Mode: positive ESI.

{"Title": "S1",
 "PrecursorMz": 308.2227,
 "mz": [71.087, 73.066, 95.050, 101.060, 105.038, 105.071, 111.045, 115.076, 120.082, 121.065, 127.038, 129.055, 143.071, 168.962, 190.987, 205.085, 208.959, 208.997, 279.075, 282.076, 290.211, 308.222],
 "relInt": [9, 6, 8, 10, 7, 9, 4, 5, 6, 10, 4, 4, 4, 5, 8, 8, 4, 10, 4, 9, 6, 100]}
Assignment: Tentative composition C18H30NO3+. RT 339 s.
Fragment ions: 71.087 C5H11+ | 73.066 C4H9O+ | 95.050 C6H7O+ | 101.060 C5H9O2+ | 105.071 C8H9+ | 111.045 C6H7O2+ | 115.076 C6H11O2+ | 120.082 C8H10N+ | 129.055 C6H9O3+ | 143.071 C7H11O3+ | 290.211 C18H28NO2+ loss of H2O | 308.222 precursor

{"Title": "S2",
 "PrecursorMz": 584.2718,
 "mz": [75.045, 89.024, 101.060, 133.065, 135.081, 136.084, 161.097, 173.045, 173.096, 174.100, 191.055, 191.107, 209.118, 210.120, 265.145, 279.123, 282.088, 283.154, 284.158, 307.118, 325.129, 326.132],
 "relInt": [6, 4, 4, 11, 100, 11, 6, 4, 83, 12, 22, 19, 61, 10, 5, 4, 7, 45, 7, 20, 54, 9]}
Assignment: Fragments with one fitting formula: 75.045 C3H7O2+. RT 346 s.

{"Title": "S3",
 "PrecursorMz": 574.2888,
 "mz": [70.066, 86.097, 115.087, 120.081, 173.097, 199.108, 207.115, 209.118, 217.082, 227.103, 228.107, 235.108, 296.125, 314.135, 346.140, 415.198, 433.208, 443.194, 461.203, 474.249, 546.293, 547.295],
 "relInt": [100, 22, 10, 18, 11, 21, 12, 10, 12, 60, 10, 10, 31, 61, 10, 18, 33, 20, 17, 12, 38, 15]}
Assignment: Likely formula C28H39N5O8 ([M+H]+, ion C28H40N5O8+). RT 340 s.
Structure candidates for C28H39N5O8 [M+H]+, most likely first: CCC(C)C1NC(=O)C(Cc2ccccc2)NC(=O)C(CO)NC(=O)C(CCC(=O)O)NC(=O)C2CCCN2C1=O (in silico): 14% | none of these: 86%
Fragment ions: 70.066 C4H8N+ | 86.097 C5H12N+ | 115.087 C5H11N2O+ | 120.081 C8H10N+ | 173.097 C12H13O+ | 199.108 C9H15N2O3+ | 209.118 C12H17O3+ | 217.082 C8H13N2O5+ | 227.103 C10H15N2O4+ | 235.108 C12H15N2O3+ | 296.125 C13H18N3O5+ | 314.135 C13H20N3O6+ | 346.140 C17H20N3O5+ | 415.198 C21H27N4O5+ | 433.208 C21H29N4O6+ | 443.194 C22H27N4O6+ | 461.203 C22H29N4O7+ | 546.293 C27H40N5O7+ loss of CO

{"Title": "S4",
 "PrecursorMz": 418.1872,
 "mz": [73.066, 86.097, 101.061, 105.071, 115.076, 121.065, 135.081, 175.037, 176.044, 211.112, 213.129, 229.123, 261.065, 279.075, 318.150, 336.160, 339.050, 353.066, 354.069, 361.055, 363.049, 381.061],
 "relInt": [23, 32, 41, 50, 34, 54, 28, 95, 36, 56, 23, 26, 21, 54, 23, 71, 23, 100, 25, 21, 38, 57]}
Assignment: Fragments with one fitting formula: 115.076 C6H11O2+, 105.071 C8H9+, 101.061 C5H9O2+, 86.097 C5H12N+, 73.066 C4H9O+. RT 340 s.

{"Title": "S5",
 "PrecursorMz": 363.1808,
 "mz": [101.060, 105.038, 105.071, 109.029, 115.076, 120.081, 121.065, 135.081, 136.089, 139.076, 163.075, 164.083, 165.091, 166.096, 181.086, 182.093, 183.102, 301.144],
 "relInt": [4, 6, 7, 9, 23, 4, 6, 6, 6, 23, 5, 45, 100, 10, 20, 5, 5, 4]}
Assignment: Fragments with one fitting formula: 115.076 C6H11O2+, 109.029 C6H5O2+, 105.071 C8H9+. RT 345 s.

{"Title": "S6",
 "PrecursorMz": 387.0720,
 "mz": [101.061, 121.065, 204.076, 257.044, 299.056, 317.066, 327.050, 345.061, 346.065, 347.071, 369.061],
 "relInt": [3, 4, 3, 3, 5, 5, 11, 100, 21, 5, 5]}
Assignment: Tentative composition C19H15O9+. RT 338 s.
Fragment ions: 299.056 C16H11O6+ loss of C3H4O3 | 317.066 C16H13O7+ loss of C3H2O2 | 327.050 C17H11O7+ loss of C2H4O2 | 345.061 C17H13O8+ loss of C2H2O | 369.061 C19H13O8+ loss of H2O

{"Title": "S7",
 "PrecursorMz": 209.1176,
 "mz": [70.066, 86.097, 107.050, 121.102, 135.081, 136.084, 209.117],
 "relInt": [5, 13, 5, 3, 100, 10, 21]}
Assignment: Fragments with one fitting formula: 86.097 C5H12N+. RT 339 s.

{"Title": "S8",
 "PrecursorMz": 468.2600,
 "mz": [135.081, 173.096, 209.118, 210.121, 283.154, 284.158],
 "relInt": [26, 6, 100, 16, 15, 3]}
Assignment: Likely CC(C)(c1ccc(OCC(O)CO)cc1)c1ccc(OCC(O)COCC(O)CO)cc1 (C24H34O8, [M+NH4]+). RT 345 s.
Structure candidates for C24H34O8 [M+NH4]+, most likely first: CC(C)(c1ccc(OCC(O)CO)cc1)c1ccc(OCC(O)COCC(O)CO)cc1: 73% | none of these: 27%
Fragment ions: 173.096 C12H13O+ | 209.118 C12H17O3+ (piece *C(C)(C)c1ccc(OCC(O)CO)cc1) | 283.154 C15H23O5+ (piece *C(C)(C)c1ccc(OCC(O)COCC(O)CO)cc1)

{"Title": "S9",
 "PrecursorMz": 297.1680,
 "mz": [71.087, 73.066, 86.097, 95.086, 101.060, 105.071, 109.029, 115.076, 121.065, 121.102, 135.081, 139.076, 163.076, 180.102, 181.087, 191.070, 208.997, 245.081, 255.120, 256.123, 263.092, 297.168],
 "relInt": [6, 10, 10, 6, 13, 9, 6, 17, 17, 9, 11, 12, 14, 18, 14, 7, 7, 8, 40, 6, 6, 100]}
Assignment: Fragments with one fitting formula: 121.102 C9H13+, 115.076 C6H11O2+, 105.071 C8H9+, 101.060 C5H9O2+, 95.086 C7H11+, 86.097 C5H12N+, 73.066 C4H9O+. RT 339 s.

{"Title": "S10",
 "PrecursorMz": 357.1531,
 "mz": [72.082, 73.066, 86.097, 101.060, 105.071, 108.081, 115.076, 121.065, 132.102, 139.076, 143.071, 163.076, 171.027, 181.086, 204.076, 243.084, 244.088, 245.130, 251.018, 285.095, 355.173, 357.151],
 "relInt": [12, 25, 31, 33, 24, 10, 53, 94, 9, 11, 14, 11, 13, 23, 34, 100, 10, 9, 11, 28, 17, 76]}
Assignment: Fragments with one fitting formula: 143.071 C7H11O3+, 132.102 C6H14NO2+, 115.076 C6H11O2+, 108.081 C7H10N+, 105.071 C8H9+, 101.060 C5H9O2+, 86.097 C5H12N+, 73.066 C4H9O+, 72.082 C4H10N+. RT 339 s.

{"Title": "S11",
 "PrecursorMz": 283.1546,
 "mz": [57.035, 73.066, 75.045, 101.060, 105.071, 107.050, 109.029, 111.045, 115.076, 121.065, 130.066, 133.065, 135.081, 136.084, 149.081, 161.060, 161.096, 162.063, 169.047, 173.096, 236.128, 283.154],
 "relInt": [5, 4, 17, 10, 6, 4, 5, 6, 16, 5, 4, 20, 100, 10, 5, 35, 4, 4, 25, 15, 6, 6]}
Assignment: Likely formula C15H22O5 ([M+H]+, ion C15H23O5+). RT 339 s.
Fragment ions: 57.035 C3H5O+ | 73.066 C4H9O+ | 75.045 C3H7O2+ | 101.060 C5H9O2+ | 105.071 C8H9+ | 107.050 C7H7O+ | 109.029 C6H5O2+ | 111.045 C6H7O2+ | 115.076 C6H11O2+ | 133.065 C9H9O+ | 149.081 C6H13O4+ | 173.096 C12H13O+ | 283.154 precursor

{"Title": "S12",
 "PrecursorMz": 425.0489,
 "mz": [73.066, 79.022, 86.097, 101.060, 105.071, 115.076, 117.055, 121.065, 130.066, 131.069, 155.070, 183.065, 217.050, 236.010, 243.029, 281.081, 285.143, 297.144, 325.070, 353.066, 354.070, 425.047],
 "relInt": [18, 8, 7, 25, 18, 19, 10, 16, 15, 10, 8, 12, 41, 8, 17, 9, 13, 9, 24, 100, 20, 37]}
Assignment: Fragments with one fitting formula: 130.066 C9H8N+, 117.055 C5H9O3+, 115.076 C6H11O2+, 105.071 C8H9+, 101.060 C5H9O2+, 86.097 C5H12N+, 73.066 C4H9O+. RT 341 s.

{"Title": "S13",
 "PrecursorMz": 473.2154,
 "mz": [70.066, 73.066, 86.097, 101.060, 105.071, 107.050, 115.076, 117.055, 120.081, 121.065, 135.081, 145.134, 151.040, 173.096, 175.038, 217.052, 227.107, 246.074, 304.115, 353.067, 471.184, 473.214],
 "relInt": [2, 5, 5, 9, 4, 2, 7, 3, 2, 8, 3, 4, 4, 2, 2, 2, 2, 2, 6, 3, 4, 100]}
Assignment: Fragments with one fitting formula: 145.134 C7H17N2O+, 120.081 C8H10N+, 117.055 C5H9O3+, 115.076 C6H11O2+, 107.050 C7H7O+, 105.071 C8H9+, 101.060 C5H9O2+, 86.097 C5H12N+, 73.066 C4H9O+. RT 346 s.

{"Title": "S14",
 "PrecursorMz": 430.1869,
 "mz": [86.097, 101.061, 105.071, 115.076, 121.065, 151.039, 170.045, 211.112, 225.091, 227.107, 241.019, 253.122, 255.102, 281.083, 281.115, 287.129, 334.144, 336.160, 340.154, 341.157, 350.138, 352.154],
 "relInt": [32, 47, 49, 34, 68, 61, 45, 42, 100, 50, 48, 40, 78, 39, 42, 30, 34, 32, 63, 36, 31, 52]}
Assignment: Precursor loses C8H13NO5 to 227.107. Fragments with one fitting formula: 115.076 C6H11O2+, 105.071 C8H9+, 101.061 C5H9O2+, 86.097 C5H12N+. Formula candidates: C23H28NO7+ (score 0.39, explains 86%). RT 345 s.

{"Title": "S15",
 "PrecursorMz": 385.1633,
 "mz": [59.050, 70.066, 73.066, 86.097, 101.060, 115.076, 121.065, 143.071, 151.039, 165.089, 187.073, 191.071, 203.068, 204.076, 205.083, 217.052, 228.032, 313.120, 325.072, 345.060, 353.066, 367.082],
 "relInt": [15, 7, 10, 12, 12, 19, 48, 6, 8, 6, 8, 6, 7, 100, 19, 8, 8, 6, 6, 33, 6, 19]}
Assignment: Fragments with one fitting formula: 115.076 C6H11O2+, 101.060 C5H9O2+, 86.097 C5H12N+. RT 347 s.

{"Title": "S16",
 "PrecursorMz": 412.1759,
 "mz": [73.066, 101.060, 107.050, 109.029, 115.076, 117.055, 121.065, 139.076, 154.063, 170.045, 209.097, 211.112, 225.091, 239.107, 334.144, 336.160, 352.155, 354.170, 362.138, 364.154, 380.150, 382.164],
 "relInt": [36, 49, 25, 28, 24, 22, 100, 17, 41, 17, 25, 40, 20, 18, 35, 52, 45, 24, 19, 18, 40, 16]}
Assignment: Probably not a sample metabolite as such: calcium adduct ion, CaC16H35NO6Cl+. RT 344 s.

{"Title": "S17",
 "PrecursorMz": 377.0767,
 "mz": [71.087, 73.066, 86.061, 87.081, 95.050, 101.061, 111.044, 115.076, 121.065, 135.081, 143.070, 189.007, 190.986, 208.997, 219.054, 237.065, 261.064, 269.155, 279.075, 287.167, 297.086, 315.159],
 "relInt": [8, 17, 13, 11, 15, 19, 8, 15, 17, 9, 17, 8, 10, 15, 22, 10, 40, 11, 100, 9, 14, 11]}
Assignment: Fragments with one fitting formula: 115.076 C6H11O2+, 101.061 C5H9O2+, 95.050 C6H7O+, 87.081 C5H11O+, 86.061 C4H8NO+, 73.066 C4H9O+, 71.087 C5H11+. Formula candidates: C12H17N4O8S+ (score 0.15, explains 88%). RT 340 s.

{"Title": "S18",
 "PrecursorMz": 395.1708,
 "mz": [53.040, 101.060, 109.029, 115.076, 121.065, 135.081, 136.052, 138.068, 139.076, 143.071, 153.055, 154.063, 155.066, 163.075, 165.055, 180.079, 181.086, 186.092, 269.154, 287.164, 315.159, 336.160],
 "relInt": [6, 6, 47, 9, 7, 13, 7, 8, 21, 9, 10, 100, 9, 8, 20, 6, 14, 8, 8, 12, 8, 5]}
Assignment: Fragments with one fitting formula: 143.071 C7H11O3+, 115.076 C6H11O2+, 109.029 C6H5O2+, 101.060 C5H9O2+. Formula candidates: C20H27O8+ (score 0.50, explains 89%); C21H23N4O4+ (score 0.49, explains 93%). RT 346 s.

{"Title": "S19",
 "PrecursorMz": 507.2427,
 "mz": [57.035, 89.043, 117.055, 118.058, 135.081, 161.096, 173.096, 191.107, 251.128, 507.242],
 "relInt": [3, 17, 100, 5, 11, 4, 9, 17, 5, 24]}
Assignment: Tentative composition C27H39O7S+. RT 342 s.
Structure candidates for C27H38O7S [M+H]+, most likely first: CSCCCOCC(O)COc1ccc(C(C)(C)c2ccc(OCC(O)COC(C)=O)cc2)cc1 (in silico): 15% | none of these: 85%
Fragment ions: 89.043 C4H9S+ | 117.055 C5H9O3+ | 173.096 C12H13O+ | 191.107 C12H15O2+ | 251.128 C14H19O4+ | 507.242 precursor

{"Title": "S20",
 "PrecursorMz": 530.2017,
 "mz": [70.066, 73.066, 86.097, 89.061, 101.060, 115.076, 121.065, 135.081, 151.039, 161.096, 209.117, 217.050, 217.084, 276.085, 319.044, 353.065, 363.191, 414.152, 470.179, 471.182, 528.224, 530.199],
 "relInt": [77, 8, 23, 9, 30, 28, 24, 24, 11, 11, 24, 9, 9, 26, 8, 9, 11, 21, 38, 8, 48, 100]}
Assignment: Fragments with one fitting formula: 115.076 C6H11O2+, 101.060 C5H9O2+, 89.061 C4H9O2+, 86.097 C5H12N+, 73.066 C4H9O+, 70.066 C4H8N+. RT 341 s.

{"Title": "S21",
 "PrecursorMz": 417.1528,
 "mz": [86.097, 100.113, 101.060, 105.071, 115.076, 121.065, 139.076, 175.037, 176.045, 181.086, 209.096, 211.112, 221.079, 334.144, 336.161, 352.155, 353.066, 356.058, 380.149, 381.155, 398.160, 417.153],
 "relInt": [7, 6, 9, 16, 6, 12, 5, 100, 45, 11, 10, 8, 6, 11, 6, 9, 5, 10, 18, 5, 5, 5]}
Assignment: Likely formula C20H26O8 ([M+Na]+, ion C20H26NaO8+). This scan alone may not settle the call. RT 344 s.
Fragment ions: 101.060 C5H9O2+ | 105.071 C8H9+ | 115.076 C6H11O2+ | 139.076 C8H11O2+ | 175.037 C8H8NaO3+ | 176.045 C8H9NaO3+• | 181.086 C10H13O3+ | 209.096 C15H13O+ | 211.112 C15H15O+ | 221.079 C10H14NaO4+ | 334.144 C18H22O6+• | 380.149 C19H24O8+• | 417.153 precursor

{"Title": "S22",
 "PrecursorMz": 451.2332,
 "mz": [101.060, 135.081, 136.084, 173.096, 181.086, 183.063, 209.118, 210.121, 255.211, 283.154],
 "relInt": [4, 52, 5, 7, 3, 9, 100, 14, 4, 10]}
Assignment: Likely CC(C)(c1ccc(OCC(O)CO)cc1)c1ccc(OCC(O)COCC(O)CO)cc1 (C24H34O8, [M+H]+). RT 345 s.
Structure candidates for C24H34O8 [M+H]+, most likely first: CC(C)(c1ccc(OCC(O)CO)cc1)c1ccc(OCC(O)COCC(O)CO)cc1: 78% | none of these: 22%
Fragment ions: 101.060 C5H9O2+ | 173.096 C12H13O+ | 209.118 C12H17O3+ (piece *C(C)(C)c1ccc(OCC(O)CO)cc1) | 255.211 C19H27+ | 283.154 C15H23O5+ (piece *C(C)(C)c1ccc(OCC(O)COCC(O)CO)cc1)

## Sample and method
Sample origin: Fusarium fujikuroi
MS platform: Q Exactive
Sample metadata: material: culture extract; medium: low-nitrogen ICI medium (6 mM NH4NO3); treatment: conditioned medium of R. solanacearum GMI1000 (ralsolamycin producer)
Data set: Fusarium
Tags: Co-Culture 10% ICI 100% ICI
